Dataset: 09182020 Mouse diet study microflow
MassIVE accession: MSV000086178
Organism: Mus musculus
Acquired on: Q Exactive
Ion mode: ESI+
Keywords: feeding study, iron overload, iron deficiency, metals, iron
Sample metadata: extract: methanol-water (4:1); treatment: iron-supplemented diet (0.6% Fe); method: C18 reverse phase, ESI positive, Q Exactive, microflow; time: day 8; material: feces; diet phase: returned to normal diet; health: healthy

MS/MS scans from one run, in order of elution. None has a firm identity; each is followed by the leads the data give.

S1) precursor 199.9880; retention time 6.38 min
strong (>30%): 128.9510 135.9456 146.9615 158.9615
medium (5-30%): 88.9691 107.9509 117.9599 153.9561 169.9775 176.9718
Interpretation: Likely inorganic or metal-containing ion. Confidence 0.80.

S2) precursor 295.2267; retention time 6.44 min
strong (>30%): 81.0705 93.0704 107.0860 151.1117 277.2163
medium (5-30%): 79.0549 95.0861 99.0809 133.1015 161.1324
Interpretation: C18H31O3+; most likely C18H30O3 as [M+H]+. No structure assigned. Class: Fatty Acyls. Confidence 0.97.
Peaks:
277.2163 C18H29O2+
161.1324 C12H17+
151.1117 C10H15O+
133.1015 C10H13+
107.0860 C8H11+
99.0809 C6H11O+
95.0861 C7H11+
93.0704 C7H9+
81.0705 C6H9+
79.0549 C6H7+

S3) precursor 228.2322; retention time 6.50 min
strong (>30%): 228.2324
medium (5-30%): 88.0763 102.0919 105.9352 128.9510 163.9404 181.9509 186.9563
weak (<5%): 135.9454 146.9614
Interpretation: Tentative composition C14H30NO+.

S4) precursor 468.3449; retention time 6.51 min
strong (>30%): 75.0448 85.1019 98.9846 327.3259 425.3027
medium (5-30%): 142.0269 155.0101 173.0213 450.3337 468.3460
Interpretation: A weak lead: LPE O-18:0, C23H50NO6P, [M+H]+. Confidence 0.68.
Peaks:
468.3460 C23H51NO6P+ (precursor)
425.3027 C21H46O6P+
327.3259 C21H43O2+
173.0213 C3H10O6P+
155.0101 C3H8O5P+
142.0269 C2H9NO4P+
98.9846 H4O4P+
85.1019 C6H13+
75.0448 C3H7O2+

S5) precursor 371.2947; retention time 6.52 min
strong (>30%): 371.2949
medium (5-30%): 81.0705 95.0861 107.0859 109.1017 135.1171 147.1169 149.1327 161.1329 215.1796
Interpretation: [M+H-2H2O]+ of C25H42O4; probably Methyl Deoxycholate, COC(=O)CCC(C)C1CCC2C3CCC4CC(O)CCC4(C)C3CC(O)C12C or a near isomer. Class: Steroids and steroid derivatives. Confidence 0.84.
Candidates, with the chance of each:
Methyl Deoxycholate, COC(=O)CCC(C)C1CCC2C3CCC4CC(O)CCC4(C)C3CC(O)C12C as [M+H-2H2O]+: 0.48
COC(=O)CCC(C)C1CCC2C3C(O)CC4CC(O)CCC4(C)C3CCC12C as [M+H-2H2O]+: 0.06
COC(=O)CCC(C)C1CCC2C3CCC4C=CCCC4(C)C3CC(O)C12C as [M+H-H2O]+: 0.05
COC(=O)CCC(C)C1CCC2C3CCC4CC(O)CCC4(C)C3C(O)CC12C as [M+H-2H2O]+: 0.05
CC(CCC(=O)O)C1(C)CCC2C3C(O)CC4CC(O)CCC4(C)C3CCC21C as [M+H-2H2O]+: 0.03
none of these: 0.33
Peaks:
371.2949 C25H39O2+ (precursor)
215.1796 C16H23+
161.1329 C12H17+
149.1327 C11H17+
147.1169 C11H15+
135.1171 C10H15+
109.1017 C8H13+
107.0859 C8H11+
95.0861 C7H11+
81.0705 C6H9+

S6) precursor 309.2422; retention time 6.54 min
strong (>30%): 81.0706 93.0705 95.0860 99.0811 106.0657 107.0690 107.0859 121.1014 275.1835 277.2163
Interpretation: C19H33O3+; most likely C19H32O3 as [M+H]+. No structure assigned. Confidence 0.73.
Peaks:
277.2163 C18H29O2+
107.0859 C8H11+
99.0811 C6H11O+
95.0860 C7H11+
93.0705 C7H9+
81.0706 C6H9+

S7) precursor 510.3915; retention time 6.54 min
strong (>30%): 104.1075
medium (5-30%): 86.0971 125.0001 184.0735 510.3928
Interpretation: Probably LPC O-18:0, C26H56NO6P, as [M+H]+. Confidence 0.76.
Peaks:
510.3928 C26H57NO6P+ (precursor)
184.0735 C5H15NO4P+
125.0001 C2H6O4P+
104.1075 C5H14NO+
86.0971 C5H12N+

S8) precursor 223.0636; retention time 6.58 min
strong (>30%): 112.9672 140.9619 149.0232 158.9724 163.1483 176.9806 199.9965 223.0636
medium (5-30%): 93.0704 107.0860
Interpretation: By mass alone: 107.0860 C8H11+, 93.0704 C7H9+.

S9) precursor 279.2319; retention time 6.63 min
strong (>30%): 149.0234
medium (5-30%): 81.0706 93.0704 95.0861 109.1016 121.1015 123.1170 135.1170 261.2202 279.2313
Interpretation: Composition C18H31O2+; not identified further.

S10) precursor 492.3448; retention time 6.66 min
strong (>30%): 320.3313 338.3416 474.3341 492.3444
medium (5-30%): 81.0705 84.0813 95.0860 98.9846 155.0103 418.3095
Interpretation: [M+H]+ of LPE O-20:2, C25H50NO6P.

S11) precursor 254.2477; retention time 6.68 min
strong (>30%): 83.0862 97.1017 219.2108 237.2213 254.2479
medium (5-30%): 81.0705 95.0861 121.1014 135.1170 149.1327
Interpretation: C16H32NO+; most likely C16H31NO as [M+H]+. No structure assigned. Class: Fatty Acyls. Confidence 0.74.
Peaks:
254.2479 C16H32NO+ (precursor)
237.2213 C16H29O+
219.2108 C16H27+
135.1170 C10H15+
97.1017 C7H13+
95.0861 C7H11+
83.0862 C6H11+
81.0705 C6H9+

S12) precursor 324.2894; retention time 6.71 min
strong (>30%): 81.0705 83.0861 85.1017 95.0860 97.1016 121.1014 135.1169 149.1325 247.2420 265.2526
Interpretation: Tentative composition C20H38NO2+. Confidence 0.89.
Peaks:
265.2526 C18H33O+
247.2420 C18H31+
149.1325 C11H17+
135.1169 C10H15+
97.1016 C7H13+
95.0860 C7H11+
85.1017 C6H13+
83.0861 C6H11+
81.0705 C6H9+

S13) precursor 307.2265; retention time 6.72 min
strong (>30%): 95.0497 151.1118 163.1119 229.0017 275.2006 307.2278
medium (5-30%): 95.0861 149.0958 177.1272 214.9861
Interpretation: C19H31O3+; most likely C19H30O3 as [M+H]+. No structure assigned. Confidence 0.72.
Candidates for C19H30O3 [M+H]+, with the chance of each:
CCC=CCC1C(=O)C=CC1CCCCCCCC(=O)OC: 0.14
methyl 9-(5-pentylfuran-2-yl)non-8-enoate, CCCCCc1ccc(C=CCCCCCCC(=O)OC)o1: 0.08
none of these: 0.78
Peaks:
307.2278 C19H31O3+ (precursor)
275.2006 C18H27O2+
177.1272 C12H17O+
163.1119 C11H15O+
151.1118 C10H15O+
149.0958 C10H13O+
95.0861 C7H11+
95.0497 C6H7O+

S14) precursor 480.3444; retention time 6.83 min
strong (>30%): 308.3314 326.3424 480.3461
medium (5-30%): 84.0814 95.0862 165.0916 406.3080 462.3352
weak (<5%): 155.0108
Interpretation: Probably LPE O-19:1, C24H50NO6P, as [M+H]+. Confidence 0.87.
Peaks:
480.3461 C24H51NO6P+ (precursor)
462.3352 C24H49NO5P+
326.3424 C21H44NO+
308.3314 C21H42N+
165.0916 C10H13O2+
155.0108 C3H8O5P+
95.0862 C7H11+
84.0814 C5H10N+

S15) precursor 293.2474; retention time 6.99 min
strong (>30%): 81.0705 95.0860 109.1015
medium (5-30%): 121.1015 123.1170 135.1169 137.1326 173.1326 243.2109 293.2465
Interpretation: A weak lead: FA 18:3 methyl ester, C19H32O2, [M+H]+. Confidence 0.54.
Peaks:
293.2465 C19H33O2+ (precursor)
243.2109 C18H27+
137.1326 C10H17+
135.1169 C10H15+
123.1170 C9H15+
109.1015 C8H13+
95.0860 C7H11+
81.0705 C6H9+

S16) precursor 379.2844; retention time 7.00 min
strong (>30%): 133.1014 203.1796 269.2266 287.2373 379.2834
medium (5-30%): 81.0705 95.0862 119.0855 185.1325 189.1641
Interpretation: C23H39O4+; most likely C23H38O4 as [M+H]+. No structure assigned. Class: Glycerolipids. Confidence 0.98.
Peaks:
379.2834 C23H39O4+ (precursor)
287.2373 C20H31O+
269.2266 C20H29+
203.1796 C15H23+
189.1641 C14H21+
185.1325 C14H17+
133.1014 C10H13+
119.0855 C9H11+
95.0862 C7H11+
81.0705 C6H9+

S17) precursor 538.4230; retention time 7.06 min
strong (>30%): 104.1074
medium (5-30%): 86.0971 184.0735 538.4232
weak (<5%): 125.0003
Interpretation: C28H61NO6P+; most likely C28H60NO6P as [M+H]+. No structure assigned. Class: Glycerophospholipids. Confidence 0.87.
Peaks:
538.4232 C28H61NO6P+ (precursor)
184.0735 C5H15NO4P+
125.0003 C2H6O4P+
104.1074 C5H14NO+
86.0971 C5H12N+

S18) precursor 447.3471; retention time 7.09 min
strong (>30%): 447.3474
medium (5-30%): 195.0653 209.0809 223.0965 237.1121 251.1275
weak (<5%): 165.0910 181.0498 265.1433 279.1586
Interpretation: Tentative composition C28H47O4+. Confidence 0.75.
Peaks:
447.3474 C28H47O4+ (precursor)
265.1433 C15H21O4+
237.1121 C13H17O4+
223.0965 C12H15O4+
209.0809 C11H13O4+
195.0653 C10H11O4+
181.0498 C9H9O4+
165.0910 C10H13O2+

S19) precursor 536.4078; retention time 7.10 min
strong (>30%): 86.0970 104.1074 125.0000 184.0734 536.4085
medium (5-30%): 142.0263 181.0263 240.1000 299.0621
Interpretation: A weak lead: LPC O-20:1, C28H58NO6P, [M+H]+. Confidence 0.56.
Peaks:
536.4085 C28H59NO6P+ (precursor)
240.1000 C8H19NO5P+
184.0734 C5H15NO4P+
181.0263 C5H10O5P+
142.0263 C2H9NO4P+
125.0000 C2H6O4P+
104.1074 C5H14NO+
86.0970 C5H12N+

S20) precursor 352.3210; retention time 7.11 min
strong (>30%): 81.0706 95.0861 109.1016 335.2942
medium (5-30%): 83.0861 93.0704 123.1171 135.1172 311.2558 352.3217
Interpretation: Composition C22H42NO2+; not identified further. Confidence 1.00.
Peaks:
352.3217 C22H42NO2+ (precursor)
135.1172 C10H15+
123.1171 C9H15+
109.1016 C8H13+
95.0861 C7H11+
93.0704 C7H9+
83.0861 C6H11+
81.0706 C6H9+

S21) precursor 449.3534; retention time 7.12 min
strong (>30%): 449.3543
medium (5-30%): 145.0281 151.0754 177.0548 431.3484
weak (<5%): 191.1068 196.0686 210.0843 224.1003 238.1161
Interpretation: Unknown.

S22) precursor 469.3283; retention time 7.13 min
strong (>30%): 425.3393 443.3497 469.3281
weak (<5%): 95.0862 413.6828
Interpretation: Tentative composition C28H46NaO4+. This ion alone may not settle the call. Confidence 0.73.
Peaks:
469.3281 C28H46NaO4+ (precursor)
425.3393 C27H46NaO2+
95.0862 C7H11+

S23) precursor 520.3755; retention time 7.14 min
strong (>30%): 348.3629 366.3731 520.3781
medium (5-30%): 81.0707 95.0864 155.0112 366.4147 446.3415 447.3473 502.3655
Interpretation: Probably LPC O-19:2, C27H54NO6P, as [M+H]+. Confidence 0.80.
Peaks:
520.3781 C27H55NO6P+ (precursor)
446.3415 C24H49NO4P+
366.3731 C24H48NO+
348.3629 C24H46N+
155.0112 C3H8O5P+
95.0864 C7H11+
81.0707 C6H9+

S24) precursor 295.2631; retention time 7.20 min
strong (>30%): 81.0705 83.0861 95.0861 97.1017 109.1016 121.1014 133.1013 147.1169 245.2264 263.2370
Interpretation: C19H35O2+; most likely C19H34O2 as [M+H]+. No structure assigned. Class: Fatty Acyls. Confidence 0.83.
Peaks:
263.2370 C18H31O+
245.2264 C18H29+
147.1169 C11H15+
133.1013 C10H13+
109.1016 C8H13+
97.1017 C7H13+
95.0861 C7H11+
83.0861 C6H11+
81.0705 C6H9+

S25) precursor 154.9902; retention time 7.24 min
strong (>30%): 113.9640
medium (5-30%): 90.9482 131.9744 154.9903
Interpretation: Likely inorganic or metal-containing ion. Confidence 0.80.

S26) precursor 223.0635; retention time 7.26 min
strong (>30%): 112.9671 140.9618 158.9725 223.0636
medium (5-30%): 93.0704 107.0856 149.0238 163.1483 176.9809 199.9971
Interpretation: By mass alone: 107.0856 C8H11+, 93.0704 C7H9+.

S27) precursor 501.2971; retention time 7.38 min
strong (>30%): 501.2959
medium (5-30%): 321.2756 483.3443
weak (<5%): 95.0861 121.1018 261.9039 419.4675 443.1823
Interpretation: By mass alone: 95.0861 C7H11+.

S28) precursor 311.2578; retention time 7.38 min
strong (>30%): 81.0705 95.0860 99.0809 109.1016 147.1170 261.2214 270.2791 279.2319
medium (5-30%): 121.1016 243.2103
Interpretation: A weak lead: FA 18:2;O methyl ester, C19H34O3, [M+H]+. Confidence 0.53.
Peaks:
279.2319 C18H31O2+
261.2214 C18H29O+
147.1170 C11H15+
109.1016 C8H13+
99.0809 C6H11O+
95.0860 C7H11+
81.0705 C6H9+

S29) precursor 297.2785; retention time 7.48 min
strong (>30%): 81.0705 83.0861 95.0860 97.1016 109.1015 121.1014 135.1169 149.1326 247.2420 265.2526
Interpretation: C19H37O2+; most likely C19H36O2 as [M+H]+. No structure assigned. Class: Fatty Acyls. Confidence 0.84.
Peaks:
265.2526 C18H33O+
247.2420 C18H31+
149.1326 C11H17+
135.1169 C10H15+
109.1015 C8H13+
97.1016 C7H13+
95.0860 C7H11+
83.0861 C6H11+
81.0705 C6H9+

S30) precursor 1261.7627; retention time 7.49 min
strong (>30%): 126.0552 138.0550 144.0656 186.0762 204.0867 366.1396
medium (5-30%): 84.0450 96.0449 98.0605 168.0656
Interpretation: By mass alone: 168.0656 C8H10NO3+, 144.0656 C6H10NO3+, 138.0550 C7H8NO2+, 126.0552 C6H8NO2+, 98.0605 C5H8NO+, 96.0449 C5H6NO+, 84.0450 C4H6NO+.
